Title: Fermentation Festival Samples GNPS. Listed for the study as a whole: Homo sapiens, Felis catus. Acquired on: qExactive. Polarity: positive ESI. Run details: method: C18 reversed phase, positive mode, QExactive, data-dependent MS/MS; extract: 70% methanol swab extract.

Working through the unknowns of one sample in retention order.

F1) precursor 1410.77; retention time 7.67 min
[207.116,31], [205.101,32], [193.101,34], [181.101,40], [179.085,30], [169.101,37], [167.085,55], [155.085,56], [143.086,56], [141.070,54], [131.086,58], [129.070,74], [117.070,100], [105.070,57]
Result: Small ions: 143.086 C11H11+, 131.086 C10H11+, 129.070 C10H9+, 117.070 C9H9+, 105.070 C8H9+. No confident formula. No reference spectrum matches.

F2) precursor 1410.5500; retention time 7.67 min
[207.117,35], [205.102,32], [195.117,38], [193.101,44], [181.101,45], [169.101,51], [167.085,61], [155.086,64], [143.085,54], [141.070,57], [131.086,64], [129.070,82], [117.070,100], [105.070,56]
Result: Small ions: 155.086 C12H11+, 141.070 C11H9+, 131.086 C10H11+, 129.070 C10H9+, 117.070 C9H9+. No confident formula. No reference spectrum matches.

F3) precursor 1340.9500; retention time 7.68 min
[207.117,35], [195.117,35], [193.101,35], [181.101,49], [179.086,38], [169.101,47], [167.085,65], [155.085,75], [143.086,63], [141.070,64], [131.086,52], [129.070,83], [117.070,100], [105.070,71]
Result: Small ions: 155.085 C12H11+, 141.070 C11H9+, 129.070 C10H9+, 117.070 C9H9+, 105.070 C8H9+. No confident formula. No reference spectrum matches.

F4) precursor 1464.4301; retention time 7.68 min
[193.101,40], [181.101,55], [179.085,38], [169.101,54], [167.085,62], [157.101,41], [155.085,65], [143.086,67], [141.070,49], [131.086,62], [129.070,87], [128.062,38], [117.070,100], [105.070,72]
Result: Small ions: 155.085 C12H11+, 143.086 C11H11+, 129.070 C10H9+, 117.070 C9H9+, 105.070 C8H9+. No confident formula. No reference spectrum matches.

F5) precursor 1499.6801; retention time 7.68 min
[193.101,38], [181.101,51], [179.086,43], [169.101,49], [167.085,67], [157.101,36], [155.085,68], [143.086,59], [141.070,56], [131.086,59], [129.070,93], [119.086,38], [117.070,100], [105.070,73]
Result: Small ions: 155.085 C12H11+, 143.086 C11H11+, 129.070 C10H9+, 117.070 C9H9+, 105.070 C8H9+. No confident formula. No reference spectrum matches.

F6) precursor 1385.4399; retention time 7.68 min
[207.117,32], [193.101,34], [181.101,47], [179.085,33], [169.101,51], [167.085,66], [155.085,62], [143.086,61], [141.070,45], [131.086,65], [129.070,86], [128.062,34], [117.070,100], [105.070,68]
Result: Small ions: 155.085 C12H11+, 131.086 C10H11+, 129.070 C10H9+, 117.070 C9H9+, 105.070 C8H9+. No confident formula. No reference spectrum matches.

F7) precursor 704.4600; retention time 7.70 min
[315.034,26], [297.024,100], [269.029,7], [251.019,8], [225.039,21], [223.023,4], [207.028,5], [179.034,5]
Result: No confident formula. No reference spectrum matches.

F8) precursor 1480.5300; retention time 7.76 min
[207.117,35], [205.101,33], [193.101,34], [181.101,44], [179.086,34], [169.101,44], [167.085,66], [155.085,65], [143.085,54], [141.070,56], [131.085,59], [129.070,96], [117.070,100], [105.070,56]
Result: Small ions: 155.085 C12H11+, 141.070 C11H9+, 131.085 C10H11+, 129.070 C10H9+, 117.070 C9H9+. No confident formula. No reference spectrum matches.

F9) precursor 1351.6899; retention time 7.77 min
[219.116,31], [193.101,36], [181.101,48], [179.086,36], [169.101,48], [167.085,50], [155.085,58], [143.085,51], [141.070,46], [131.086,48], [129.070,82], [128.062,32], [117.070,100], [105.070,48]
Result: Small ions: 169.101 C13H13+, 155.085 C12H11+, 143.085 C11H11+, 129.070 C10H9+, 117.070 C9H9+. No confident formula. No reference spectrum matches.

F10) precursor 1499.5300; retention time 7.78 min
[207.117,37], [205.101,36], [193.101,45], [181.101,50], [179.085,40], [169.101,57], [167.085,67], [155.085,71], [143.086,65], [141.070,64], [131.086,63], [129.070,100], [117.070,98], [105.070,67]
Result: Small ions: 155.085 C12H11+, 143.086 C11H11+, 129.070 C10H9+, 117.070 C9H9+, 105.070 C8H9+. No confident formula. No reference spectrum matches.

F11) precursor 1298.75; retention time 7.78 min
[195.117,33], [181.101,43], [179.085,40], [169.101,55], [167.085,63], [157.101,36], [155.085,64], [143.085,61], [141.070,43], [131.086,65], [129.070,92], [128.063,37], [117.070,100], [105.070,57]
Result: Small ions: 155.085 C12H11+, 143.085 C11H11+, 131.086 C10H11+, 129.070 C10H9+, 117.070 C9H9+. No confident formula. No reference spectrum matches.

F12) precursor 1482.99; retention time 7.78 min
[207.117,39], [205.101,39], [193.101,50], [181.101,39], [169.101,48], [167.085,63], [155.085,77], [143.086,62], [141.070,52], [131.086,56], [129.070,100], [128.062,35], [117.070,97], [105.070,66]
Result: Small ions: 155.085 C12H11+, 143.086 C11H11+, 129.070 C10H9+, 117.070 C9H9+, 105.070 C8H9+. No confident formula. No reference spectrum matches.

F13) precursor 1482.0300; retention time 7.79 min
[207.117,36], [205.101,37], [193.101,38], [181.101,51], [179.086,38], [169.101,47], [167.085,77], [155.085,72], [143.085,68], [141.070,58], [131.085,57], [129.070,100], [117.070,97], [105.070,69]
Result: Small ions: 155.085 C12H11+, 143.085 C11H11+, 129.070 C10H9+, 117.070 C9H9+, 105.070 C8H9+. No confident formula. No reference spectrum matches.

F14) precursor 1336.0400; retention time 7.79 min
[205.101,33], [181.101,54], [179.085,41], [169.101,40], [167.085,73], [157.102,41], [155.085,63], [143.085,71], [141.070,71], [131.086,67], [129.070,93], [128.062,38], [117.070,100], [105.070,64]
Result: Small ions: 143.085 C11H11+, 141.070 C11H9+, 131.086 C10H11+, 129.070 C10H9+, 117.070 C9H9+. No confident formula. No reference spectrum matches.

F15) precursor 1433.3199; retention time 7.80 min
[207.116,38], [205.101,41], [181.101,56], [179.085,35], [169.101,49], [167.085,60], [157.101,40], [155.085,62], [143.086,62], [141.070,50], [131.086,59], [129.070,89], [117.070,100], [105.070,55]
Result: Small ions: 155.085 C12H11+, 143.086 C11H11+, 131.086 C10H11+, 129.070 C10H9+, 117.070 C9H9+. No confident formula. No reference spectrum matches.

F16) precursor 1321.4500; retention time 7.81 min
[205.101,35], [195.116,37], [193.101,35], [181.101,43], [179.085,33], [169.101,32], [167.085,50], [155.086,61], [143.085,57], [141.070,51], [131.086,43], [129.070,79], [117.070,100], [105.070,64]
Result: Small ions: 155.086 C12H11+, 143.085 C11H11+, 129.070 C10H9+, 117.070 C9H9+, 105.070 C8H9+. No confident formula. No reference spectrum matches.

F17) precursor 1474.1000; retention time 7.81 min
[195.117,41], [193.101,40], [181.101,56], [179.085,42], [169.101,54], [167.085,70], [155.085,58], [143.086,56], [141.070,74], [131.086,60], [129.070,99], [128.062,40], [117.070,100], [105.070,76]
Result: Small ions: 141.070 C11H9+, 131.086 C10H11+, 129.070 C10H9+, 117.070 C9H9+, 105.070 C8H9+. No confident formula. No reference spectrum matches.

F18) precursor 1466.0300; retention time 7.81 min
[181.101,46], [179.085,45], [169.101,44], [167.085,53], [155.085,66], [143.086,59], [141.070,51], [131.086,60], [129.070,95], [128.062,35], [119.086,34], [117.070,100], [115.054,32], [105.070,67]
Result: Small ions: 155.085 C12H11+, 131.086 C10H11+, 129.070 C10H9+, 117.070 C9H9+, 105.070 C8H9+. No confident formula. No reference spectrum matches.

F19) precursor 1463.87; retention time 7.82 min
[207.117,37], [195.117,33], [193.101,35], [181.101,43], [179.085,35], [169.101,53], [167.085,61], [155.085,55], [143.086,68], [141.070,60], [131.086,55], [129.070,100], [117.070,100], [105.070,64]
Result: Small ions: 143.086 C11H11+, 141.070 C11H9+, 129.070 C10H9+, 117.070 C9H9+, 105.070 C8H9+. No confident formula. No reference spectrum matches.

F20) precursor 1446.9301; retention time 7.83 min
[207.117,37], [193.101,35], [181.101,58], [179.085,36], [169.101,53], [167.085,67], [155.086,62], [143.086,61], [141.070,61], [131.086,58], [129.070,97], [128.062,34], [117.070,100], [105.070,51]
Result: Small ions: 155.086 C12H11+, 143.086 C11H11+, 141.070 C11H9+, 129.070 C10H9+, 117.070 C9H9+. No confident formula. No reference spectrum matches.

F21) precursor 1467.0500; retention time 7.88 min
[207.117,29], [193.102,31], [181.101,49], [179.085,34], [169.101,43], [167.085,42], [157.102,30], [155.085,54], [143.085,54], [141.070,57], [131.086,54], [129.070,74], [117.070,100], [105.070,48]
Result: Small ions: 143.085 C11H11+, 141.070 C11H9+, 131.086 C10H11+, 129.070 C10H9+, 117.070 C9H9+. No confident formula. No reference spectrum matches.

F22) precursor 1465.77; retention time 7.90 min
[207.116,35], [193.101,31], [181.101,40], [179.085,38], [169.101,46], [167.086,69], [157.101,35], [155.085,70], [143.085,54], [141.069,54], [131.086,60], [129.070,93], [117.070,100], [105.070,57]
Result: Small ions: 155.085 C12H11+, 131.086 C10H11+, 129.070 C10H9+, 117.070 C9H9+, 105.070 C8H9+. No confident formula. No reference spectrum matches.

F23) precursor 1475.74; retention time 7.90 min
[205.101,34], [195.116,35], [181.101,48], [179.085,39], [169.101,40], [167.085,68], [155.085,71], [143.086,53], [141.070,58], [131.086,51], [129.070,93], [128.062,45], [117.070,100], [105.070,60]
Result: Small ions: 155.085 C12H11+, 141.070 C11H9+, 129.070 C10H9+, 117.070 C9H9+, 105.070 C8H9+. No confident formula. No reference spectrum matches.

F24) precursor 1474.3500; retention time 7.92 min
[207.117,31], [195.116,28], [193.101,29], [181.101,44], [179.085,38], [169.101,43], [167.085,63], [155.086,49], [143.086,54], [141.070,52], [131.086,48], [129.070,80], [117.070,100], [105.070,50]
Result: Small ions: 143.086 C11H11+, 141.070 C11H9+, 129.070 C10H9+, 117.070 C9H9+, 105.070 C8H9+. No confident formula. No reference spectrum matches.

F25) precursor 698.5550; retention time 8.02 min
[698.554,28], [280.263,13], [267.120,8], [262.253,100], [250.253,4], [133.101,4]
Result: No confident formula. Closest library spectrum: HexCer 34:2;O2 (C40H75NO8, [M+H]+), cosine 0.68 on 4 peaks; too weak to name it.

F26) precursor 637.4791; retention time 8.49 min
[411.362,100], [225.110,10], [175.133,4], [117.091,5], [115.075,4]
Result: No confident formula. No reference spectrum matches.

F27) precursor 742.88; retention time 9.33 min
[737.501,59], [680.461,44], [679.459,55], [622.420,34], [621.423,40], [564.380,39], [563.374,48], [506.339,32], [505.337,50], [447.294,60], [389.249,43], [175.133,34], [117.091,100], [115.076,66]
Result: Small ions: 117.091 C6H13O2+, 115.076 C6H11O2+. No confident formula. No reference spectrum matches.

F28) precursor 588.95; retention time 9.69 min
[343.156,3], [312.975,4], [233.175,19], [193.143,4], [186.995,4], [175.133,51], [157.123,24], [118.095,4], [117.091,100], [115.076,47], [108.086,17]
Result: Small ions: 157.123 C9H17O2+, 117.091 C6H13O2+, 115.076 C6H11O2+. No confident formula. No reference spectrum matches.

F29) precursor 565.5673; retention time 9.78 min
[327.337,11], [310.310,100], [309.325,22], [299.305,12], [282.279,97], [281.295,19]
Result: No confident formula. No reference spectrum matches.
